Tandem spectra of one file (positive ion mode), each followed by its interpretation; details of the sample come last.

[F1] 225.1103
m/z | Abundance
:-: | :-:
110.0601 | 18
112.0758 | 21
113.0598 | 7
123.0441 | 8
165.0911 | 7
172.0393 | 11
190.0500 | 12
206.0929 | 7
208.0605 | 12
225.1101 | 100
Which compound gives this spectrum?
Best ion formula, uncertain: C10H18NaO4+. A better scan would help confirm this. tR 1.7 min.

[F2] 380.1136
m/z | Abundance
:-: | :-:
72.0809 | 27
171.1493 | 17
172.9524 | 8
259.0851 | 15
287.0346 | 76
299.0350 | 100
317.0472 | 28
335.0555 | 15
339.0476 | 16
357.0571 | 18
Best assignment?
Neutral losses: C2H7N to 335.0555. Low-mass fragments fit 171.1493 C9H19N2O+, 72.0809 C4H10N+. tR 1.8 min.

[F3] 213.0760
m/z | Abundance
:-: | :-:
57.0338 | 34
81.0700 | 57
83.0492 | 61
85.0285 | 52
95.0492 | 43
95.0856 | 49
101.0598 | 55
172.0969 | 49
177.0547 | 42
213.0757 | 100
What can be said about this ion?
Neutral losses: 2 H2O to 177.0547. Low-mass fragments fit 101.0598 C5H9O2+, 95.0856 C7H11+, 95.0492 C6H7O+, 85.0285 C4H5O2+, 83.0492 C5H7O+, 81.0700 C6H9+, 57.0338 C3H5O+. tR 1.7 min.

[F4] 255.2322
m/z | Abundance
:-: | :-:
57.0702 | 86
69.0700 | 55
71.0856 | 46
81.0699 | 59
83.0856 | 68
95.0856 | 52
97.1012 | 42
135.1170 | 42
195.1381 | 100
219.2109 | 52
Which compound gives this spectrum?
Composition C16H31O2+; not identified further. Class: Fatty Acyls. tR 1.8 min.
Peak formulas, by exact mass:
- 219.2109 C16H27+ (2 H2O lost)
- 135.1170 C10H15+
- 97.1012 C7H13+
- 95.0856 C7H11+
- 83.0856 C6H11+
- 81.0699 C6H9+
- 71.0856 C5H11+
- 69.0700 C5H9+
- 57.0702 C4H9+

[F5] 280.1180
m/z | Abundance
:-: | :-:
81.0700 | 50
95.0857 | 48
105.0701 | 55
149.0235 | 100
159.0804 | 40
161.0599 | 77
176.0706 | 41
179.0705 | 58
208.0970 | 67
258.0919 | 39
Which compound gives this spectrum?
C14H18NO5+; most likely C14H17NO5 as [M+H]+. No structure assigned. tR 1.8 min.
Possible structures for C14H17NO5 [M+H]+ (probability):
- C=C1C(O)C2(C(=O)N1OC)C(=CCC)C=CC(=O)C2O (0.43)
- CCC=C1C=CC(=O)C(O)C12C(=O)N(OC)C1(C)OC21 (0.07)
- something else (0.50)
Peak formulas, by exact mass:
- 208.0970 C11H14NO3+ (C3H4O2 lost)
- 179.0705 C10H11O3+
- 176.0706 C10H10NO2+
- 161.0599 C10H9O2+
- 159.0804 C11H11O+
- 149.0235 C8H5O3+
- 105.0701 C8H9+
- 95.0857 C7H11+
- 81.0700 C6H9+

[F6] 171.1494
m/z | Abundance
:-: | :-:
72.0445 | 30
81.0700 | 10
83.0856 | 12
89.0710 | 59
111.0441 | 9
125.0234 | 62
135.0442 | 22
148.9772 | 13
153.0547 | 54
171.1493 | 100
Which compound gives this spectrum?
Composition C9H19N2O+; not identified further. A better scan would help confirm this. tR 1.5 min.

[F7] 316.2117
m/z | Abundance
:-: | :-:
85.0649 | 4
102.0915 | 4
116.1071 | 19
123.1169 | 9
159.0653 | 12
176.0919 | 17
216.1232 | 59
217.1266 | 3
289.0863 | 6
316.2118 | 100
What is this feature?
[M+H]+ of C16H29NO5; best candidate, uncertain: COC(=O)CCC(=O)OCCN1C(C)(C)CC(O)CC1(C)C. tR 1.5 min.
Possible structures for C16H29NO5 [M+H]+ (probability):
- COC(=O)CCC(=O)OCCN1C(C)(C)CC(O)CC1(C)C (0.66)
- C=C(CC(=O)OC)OOCCN1C(C)(C)CC(O)CC1(C)C (0.07)
- COC(=O)CCC(=O)OCCN1C(C)(C)CCC(O)C1(C)C (0.03)
- something else (0.24)
Peak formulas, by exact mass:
- 316.2118 C16H30NO5+ precursor
- 216.1232 C10H18NO4+
- 176.0919 C7H14NO4+
- 159.0653 C7H11O4+
- 123.1169 C9H15+
- 116.1071 C6H14NO+
- 102.0915 C5H12NO+
- 85.0649 C5H9O+

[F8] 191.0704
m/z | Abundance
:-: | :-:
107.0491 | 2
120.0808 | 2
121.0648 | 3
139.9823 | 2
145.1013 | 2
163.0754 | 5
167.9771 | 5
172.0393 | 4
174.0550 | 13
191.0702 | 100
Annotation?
Likely calcium adduct ion: CaC5H15N2O3+. tR 1.7 min.

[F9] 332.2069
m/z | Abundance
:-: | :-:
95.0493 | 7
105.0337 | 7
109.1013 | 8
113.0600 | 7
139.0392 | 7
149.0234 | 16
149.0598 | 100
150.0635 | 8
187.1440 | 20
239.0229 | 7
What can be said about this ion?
C16H30NO6+; most likely C16H26O6 as [M+NH4]+. No structure assigned. A better scan would help confirm this. tR 1.7 min.
Peak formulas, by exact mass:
- 149.0598 C9H9O2+
- 149.0234 C8H5O3+
- 139.0392 C7H7O3+
- 113.0600 C6H9O2+
- 109.1013 C8H13+
- 105.0337 C7H5O+
- 95.0493 C6H7O+

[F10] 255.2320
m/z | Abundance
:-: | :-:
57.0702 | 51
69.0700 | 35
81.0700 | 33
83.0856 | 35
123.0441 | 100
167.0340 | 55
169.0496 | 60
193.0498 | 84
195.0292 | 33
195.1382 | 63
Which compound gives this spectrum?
Composition C16H31O2+; not identified further. tR 1.6 min.

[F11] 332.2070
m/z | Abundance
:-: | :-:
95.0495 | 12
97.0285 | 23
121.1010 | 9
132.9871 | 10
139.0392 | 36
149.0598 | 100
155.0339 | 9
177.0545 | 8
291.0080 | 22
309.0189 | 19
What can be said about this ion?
Best ion formula, uncertain: C16H30NO6+. tR 1.5 min.
Peak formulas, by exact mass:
- 177.0545 C10H9O3+
- 155.0339 C7H7O4+
- 149.0598 C9H9O2+
- 139.0392 C7H7O3+
- 121.1010 C9H13+
- 97.0285 C5H5O2+
- 95.0495 C6H7O+

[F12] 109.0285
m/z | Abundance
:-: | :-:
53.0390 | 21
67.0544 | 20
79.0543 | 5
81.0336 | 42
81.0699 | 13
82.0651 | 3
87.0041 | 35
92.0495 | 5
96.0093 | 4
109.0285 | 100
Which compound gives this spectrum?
Tentatively 5-Hydroxymethyl-2-furancarboxaldehyde, O=Cc1ccc(CO)o1 or a related isomer (C6H6O3, [M+H-H2O]+). tR 1.5 min.

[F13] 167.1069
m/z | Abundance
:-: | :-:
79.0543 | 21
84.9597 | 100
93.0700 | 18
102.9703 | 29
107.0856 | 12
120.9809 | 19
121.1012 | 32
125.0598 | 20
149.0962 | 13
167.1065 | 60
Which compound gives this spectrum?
C10H15O2+; most likely C10H14O2 as [M+H]+. No structure assigned. tR 1.7 min.

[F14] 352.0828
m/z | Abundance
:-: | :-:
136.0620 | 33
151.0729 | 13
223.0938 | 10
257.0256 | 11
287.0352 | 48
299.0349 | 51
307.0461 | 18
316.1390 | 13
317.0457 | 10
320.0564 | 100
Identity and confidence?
C13H20Cl2N3O4+; most likely C13H16Cl2N2O4 as [M+NH4]+. No structure assigned. A better scan would help confirm this. tR 1.5 min.
Possible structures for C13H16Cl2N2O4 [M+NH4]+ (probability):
- CC(=O)Nc1ccc(C(O)C(CO)NC(=O)C(Cl)Cl)cc1 (0.31)
- something else (0.69)
Peak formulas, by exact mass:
- 320.0564 C12H16Cl2N3O3+ (CH4O lost)
- 317.0457 C13H15Cl2N2O3+ (H2O + NH3 lost)
- 299.0349 C13H13Cl2N2O2+ (2 H2O + NH3 lost)
- 287.0352 C12H13Cl2N2O2+ (CH7NO2 lost)

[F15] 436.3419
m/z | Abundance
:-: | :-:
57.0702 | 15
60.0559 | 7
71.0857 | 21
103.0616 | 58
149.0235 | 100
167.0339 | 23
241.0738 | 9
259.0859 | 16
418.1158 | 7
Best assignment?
Composition C26H46NO4+; not identified further. A better scan would help confirm this. tR 1.7 min.
Peak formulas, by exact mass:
- 167.0339 C8H7O4+
- 149.0235 C8H5O3+
- 71.0857 C5H11+
- 57.0702 C4H9+

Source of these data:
Acquired on: Q Exactive
This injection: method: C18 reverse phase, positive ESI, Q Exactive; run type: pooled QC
Dataset: Chemical and Genetic Fungal Diversity
Tags: LCMS, ALTERNARIA
